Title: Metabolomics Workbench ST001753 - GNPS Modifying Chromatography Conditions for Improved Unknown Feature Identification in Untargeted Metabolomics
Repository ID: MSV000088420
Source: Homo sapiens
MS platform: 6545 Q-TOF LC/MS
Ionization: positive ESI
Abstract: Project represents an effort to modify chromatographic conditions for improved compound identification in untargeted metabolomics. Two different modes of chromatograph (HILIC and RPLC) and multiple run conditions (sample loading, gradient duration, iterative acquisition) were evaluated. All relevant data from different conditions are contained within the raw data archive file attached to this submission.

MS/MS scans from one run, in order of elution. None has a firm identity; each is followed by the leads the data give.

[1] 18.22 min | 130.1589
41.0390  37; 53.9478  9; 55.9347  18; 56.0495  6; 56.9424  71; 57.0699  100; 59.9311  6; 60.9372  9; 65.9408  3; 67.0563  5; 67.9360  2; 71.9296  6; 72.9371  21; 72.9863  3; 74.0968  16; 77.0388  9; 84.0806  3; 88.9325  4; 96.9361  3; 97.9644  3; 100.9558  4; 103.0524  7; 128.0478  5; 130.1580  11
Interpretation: The ion is C8H20N+. A better scan would help confirm this. (p = 0.98).
Annotated peaks: 130.1580 C8H20N+ precursor | 74.0968 C4H12N+ (loss of C4H8) | 57.0699 C4H9+ (loss of C4H11N) | 41.0390 C3H5+ (loss of C5H15N)

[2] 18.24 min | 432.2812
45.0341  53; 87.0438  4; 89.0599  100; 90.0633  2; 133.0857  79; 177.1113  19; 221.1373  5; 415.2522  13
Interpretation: [M+NH4]+ of C18H38O10, probably Nonaethylene glycol, OCCOCCOCCOCCOCCOCCOCCOCCOCCO. (p = 0.86).
Annotated peaks: 415.2522 C18H39O10+ (loss of NH3) | 221.1373 C10H21O5+ | 177.1113 C8H17O4+ | 133.0857 C6H13O3+ | 89.0599 C4H9O2+ | 87.0438 C4H7O2+ | 45.0341 C2H5O+
Ranked candidates for C18H38O10 [M+NH4]+: Nonaethylene glycol, OCCOCCOCCOCCOCCOCCOCCOCCOCCO: 0.86 | something else: 0.14

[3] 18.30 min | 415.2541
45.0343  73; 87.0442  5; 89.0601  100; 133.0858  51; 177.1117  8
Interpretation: Tentatively Nonaethylene glycol, OCCOCCOCCOCCOCCOCCOCCOCCOCCO or a related isomer (C18H38O10, [M+H]+). (p = 0.65).
Annotated peaks: 177.1117 C8H17O4+ | 133.0858 C6H13O3+ | 89.0601 C4H9O2+ | 87.0442 C4H7O2+ | 45.0343 C2H5O+
Ranked candidates for C18H38O10 [M+H]+: Nonaethylene glycol, OCCOCCOCCOCCOCCOCCOCCOCCOCCO: 0.36 | something else: 0.64

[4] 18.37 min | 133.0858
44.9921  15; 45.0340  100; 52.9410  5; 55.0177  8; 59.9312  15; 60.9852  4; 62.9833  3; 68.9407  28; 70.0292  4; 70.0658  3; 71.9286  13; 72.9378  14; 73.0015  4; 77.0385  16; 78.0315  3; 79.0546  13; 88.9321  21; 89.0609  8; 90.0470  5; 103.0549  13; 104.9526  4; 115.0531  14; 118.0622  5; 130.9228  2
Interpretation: Ion C6H13O3+, likely [M+H]+ of C6H12O3; structure open.

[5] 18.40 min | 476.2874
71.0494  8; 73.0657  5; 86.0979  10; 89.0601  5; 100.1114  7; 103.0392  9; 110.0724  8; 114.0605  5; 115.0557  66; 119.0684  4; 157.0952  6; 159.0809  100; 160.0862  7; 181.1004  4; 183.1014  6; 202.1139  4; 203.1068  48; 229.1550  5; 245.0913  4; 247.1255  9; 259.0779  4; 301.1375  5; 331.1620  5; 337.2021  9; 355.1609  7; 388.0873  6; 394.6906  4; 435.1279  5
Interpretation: Fragments with one fitting formula: 103.0392 C4H7O3+, 100.1114 C6H14N+, 71.0494 C4H7O+.

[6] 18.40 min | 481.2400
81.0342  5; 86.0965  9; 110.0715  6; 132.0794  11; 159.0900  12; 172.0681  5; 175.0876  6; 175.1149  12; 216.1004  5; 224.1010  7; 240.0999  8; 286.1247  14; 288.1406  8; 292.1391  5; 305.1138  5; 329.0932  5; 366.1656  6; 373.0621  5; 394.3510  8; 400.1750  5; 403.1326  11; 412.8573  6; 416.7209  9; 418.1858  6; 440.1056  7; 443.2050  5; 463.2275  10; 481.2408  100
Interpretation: Precursor loses H2O to 463.2275. Fragments with one fitting formula: 86.0965 C5H12N+. Possible markers: 86.0965 (leucine or isoleucine immonium).

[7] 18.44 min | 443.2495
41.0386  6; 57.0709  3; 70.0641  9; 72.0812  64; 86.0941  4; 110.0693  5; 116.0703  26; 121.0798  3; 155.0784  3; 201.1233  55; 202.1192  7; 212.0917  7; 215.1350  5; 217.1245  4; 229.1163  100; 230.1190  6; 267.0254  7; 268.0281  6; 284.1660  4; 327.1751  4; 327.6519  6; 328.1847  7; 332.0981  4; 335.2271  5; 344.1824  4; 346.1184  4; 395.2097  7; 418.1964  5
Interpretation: Fragments with one fitting formula: 116.0703 C5H10NO2+, 72.0812 C4H10N+, 41.0386 C3H5+.

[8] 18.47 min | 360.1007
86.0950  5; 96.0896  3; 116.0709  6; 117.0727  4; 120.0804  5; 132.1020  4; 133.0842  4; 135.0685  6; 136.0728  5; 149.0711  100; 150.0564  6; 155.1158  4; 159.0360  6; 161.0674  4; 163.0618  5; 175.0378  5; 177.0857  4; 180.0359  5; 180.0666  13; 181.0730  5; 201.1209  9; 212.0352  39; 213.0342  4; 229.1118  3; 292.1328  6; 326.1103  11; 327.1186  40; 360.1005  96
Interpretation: Fragments with one fitting formula: 120.0804 C8H10N+, 116.0709 C5H10NO2+.

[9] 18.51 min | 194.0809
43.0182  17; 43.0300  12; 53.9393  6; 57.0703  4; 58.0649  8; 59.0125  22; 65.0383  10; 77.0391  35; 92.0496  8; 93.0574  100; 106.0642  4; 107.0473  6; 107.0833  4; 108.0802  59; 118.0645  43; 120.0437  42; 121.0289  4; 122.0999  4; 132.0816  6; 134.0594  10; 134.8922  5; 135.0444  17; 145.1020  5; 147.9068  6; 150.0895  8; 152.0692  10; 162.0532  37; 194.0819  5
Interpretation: [M+H]+ of C10H11NO3; best candidate, uncertain: methyl 4-acetamidobenzoate, COC(=O)c1ccc(NC(C)=O)cc1. (p = 0.67).
Annotated peaks: 194.0819 C10H12NO3+ precursor | 135.0444 C8H7O2+ (loss of C2H5NO) | 134.0594 C8H8NO+ (loss of C2H4O2) | 120.0437 C7H6NO+ (loss of C3H6O2) | 118.0645 C8H8N+ (loss of C2H4O3) | 108.0802 C7H10N+ (loss of C3H2O3) | 106.0642 C7H8N+ (loss of C3H4O3) | 93.0574 C6H7N+• | 92.0496 C6H6N+ | 77.0391 C6H5+ | 65.0383 C5H5+ | 59.0125 C2H3O2+ | 58.0649 C3H8N+ | 57.0703 C4H9+ | 43.0182 C2H3O+
Ranked candidates for C10H11NO3 [M+H]+: methyl 4-acetamidobenzoate, COC(=O)c1ccc(NC(C)=O)cc1: 0.67 | something else: 0.33

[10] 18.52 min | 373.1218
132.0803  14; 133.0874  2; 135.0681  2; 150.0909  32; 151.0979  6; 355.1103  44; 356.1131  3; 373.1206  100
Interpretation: [M+H]+ of C19H20N2O4S, probably Hydroxypioglitazone, CC(O)c1ccc(CCOc2ccc(CC3SC(=O)NC3=O)cc2)nc1. (p = 0.84).
Annotated peaks: 373.1206 C19H21N2O4S+ precursor | 355.1103 C19H19N2O3S+ (loss of H2O) | 151.0979 C9H13NO+• | 150.0909 C9H12NO+ | 132.0803 C9H10N+
Ranked candidates for C19H20N2O4S [M+H]+: Hydroxypioglitazone, CC(O)c1ccc(CCOc2ccc(CC3SC(=O)NC3=O)cc2)nc1: 0.84 | CCc1ccc(C(O)COc2ccc(CC3SC(=O)NC3=O)cc2)nc1: 0.06 | something else: 0.10

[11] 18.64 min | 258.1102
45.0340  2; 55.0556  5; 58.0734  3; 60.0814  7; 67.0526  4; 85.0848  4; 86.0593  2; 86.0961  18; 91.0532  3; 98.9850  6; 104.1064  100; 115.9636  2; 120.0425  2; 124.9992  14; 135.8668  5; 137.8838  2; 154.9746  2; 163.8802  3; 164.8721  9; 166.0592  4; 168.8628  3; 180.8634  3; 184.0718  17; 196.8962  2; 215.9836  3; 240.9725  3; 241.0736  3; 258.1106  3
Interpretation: Best ion formula, uncertain: C8H21NO6P+. The call may need more than this one scan. (p = 0.67).
Annotated peaks: 258.1106 C8H21NO6P+ precursor | 124.9992 C2H6O4P+ | 104.1064 C5H14NO+ | 86.0961 C5H12N+ | 60.0814 C3H10N+

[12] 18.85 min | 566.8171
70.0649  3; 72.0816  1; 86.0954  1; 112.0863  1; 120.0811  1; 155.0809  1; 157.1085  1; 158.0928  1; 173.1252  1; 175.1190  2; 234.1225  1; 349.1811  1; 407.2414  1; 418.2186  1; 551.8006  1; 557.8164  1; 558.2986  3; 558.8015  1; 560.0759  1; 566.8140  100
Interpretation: Fragments with one fitting formula: 120.0811 C8H10N+, 112.0863 C5H10N3+, 70.0649 C4H8N+. Possible markers: 120.0811 (phenylalanine immonium), 70.0649 (proline immonium).

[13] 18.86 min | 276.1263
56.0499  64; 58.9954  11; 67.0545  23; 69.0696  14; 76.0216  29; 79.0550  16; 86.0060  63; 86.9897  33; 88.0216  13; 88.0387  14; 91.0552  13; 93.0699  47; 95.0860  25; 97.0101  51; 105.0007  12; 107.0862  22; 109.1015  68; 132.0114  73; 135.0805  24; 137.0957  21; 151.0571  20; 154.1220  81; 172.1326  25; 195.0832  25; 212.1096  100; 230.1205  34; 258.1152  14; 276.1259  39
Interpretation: [M+H]+ of C12H21NO4S; best candidate, uncertain: 2-(7-carboxyheptyl)-1,3-thiazolidine-4-carboxylic acid, O=C(O)CCCCCCCC1NC(C(=O)O)CS1. (p = 0.68).
Annotated peaks: 276.1259 C12H22NO4S+ precursor | 258.1152 C12H20NO3S+ (loss of H2O) | 230.1205 C11H20NO2S+ (loss of CH2O2) | 212.1096 C11H18NOS+ (loss of CH2O2 + H2O) | 195.0832 C11H15OS+ (loss of CH7NO3) | 172.1326 C9H18NO2+ | 154.1220 C9H16NO+ | 151.0571 C9H11S+ | 137.0957 C9H13O+ | 135.0805 C9H11O+ | 132.0114 C4H6NO2S+ | 109.1015 C8H13+ | 107.0862 C8H11+ | 105.0007 C3H5O2S+ | 97.0101 C5H5S+ | 95.0860 C7H11+ | 93.0699 C7H9+ | 88.0387 C3H6NO2+ | 88.0216 C3H6NS+ | 86.9897 C3H3OS+ | 86.0060 C3H4NS+ | 79.0550 C6H7+ | 76.0216 C2H6NS+ | 69.0696 C5H9+ | 67.0545 C5H7+ | 58.9954 C2H3S+ | 56.0499 C3H6N+
Ranked candidates for C12H21NO4S [M+H]+: 2-(7-carboxyheptyl)-1,3-thiazolidine-4-carboxylic acid, O=C(O)CCCCCCCC1NC(C(=O)O)CS1: 0.68 | something else: 0.32

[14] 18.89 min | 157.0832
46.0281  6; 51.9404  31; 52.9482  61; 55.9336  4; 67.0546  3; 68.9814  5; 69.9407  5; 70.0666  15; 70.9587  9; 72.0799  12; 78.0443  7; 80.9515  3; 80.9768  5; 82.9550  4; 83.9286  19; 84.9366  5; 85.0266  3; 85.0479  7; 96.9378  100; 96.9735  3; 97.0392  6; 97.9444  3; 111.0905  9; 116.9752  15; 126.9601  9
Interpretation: Reads as inorganic or metal-containing ion. (p = 0.80)

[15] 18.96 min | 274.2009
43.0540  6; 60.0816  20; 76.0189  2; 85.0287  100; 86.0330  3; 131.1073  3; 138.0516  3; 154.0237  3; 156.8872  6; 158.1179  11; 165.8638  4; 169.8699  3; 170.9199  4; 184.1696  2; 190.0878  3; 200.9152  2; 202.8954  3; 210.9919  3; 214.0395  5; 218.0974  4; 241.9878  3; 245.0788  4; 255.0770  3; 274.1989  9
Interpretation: A weak lead: CAR 7:0, C14H27NO4, [M+H]+. (p = 0.53).
Annotated peaks: 274.1989 C14H28NO4+ precursor | 158.1179 C8H16NO2+ | 85.0287 C4H5O2+ | 60.0816 C3H10N+ | 43.0540 C3H7+
